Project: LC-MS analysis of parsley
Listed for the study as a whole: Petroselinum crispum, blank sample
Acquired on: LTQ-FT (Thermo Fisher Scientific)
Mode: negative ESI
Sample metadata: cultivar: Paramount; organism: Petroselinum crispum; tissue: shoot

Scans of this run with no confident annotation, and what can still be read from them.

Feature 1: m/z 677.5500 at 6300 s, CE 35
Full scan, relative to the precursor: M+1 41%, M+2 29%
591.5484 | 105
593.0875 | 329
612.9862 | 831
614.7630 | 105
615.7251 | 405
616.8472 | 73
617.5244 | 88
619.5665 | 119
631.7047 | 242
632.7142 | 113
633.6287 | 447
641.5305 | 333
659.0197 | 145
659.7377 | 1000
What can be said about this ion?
Likely inorganic or metal-containing ion.

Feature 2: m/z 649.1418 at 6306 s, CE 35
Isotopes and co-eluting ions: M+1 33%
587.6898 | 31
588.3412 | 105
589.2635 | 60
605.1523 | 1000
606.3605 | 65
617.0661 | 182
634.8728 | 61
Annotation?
Losses from the precursor: CO2 to 605.1523. Candidate ion formulas, none certain: C29H29O17- (score 0.36, explains 33%). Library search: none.

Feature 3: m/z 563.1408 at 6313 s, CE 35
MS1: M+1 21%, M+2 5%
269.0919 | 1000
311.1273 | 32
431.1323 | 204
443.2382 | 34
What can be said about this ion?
Candidate ion formulas, none certain: C18H33N2O14P2- (score 0.48, explains 81%). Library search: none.

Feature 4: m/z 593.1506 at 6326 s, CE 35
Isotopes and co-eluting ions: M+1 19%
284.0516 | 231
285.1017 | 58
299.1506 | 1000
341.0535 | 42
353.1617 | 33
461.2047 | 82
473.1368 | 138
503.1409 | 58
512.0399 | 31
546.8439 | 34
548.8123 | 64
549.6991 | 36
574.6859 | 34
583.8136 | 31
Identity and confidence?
Tentatively kaempferol-3-O-rutinoside, CC1OC(OCC2OC(Oc3c(-c4ccc(O)cc4)oc4cc(O)cc(O)c4c3=O)C(O)C(O)C2O)C(O)C(O)C1O or a related isomer (C27H30O15, [M-H]-). A better scan would help confirm this.
Peak formulas, by exact mass: 299.1506: C15H23O6-
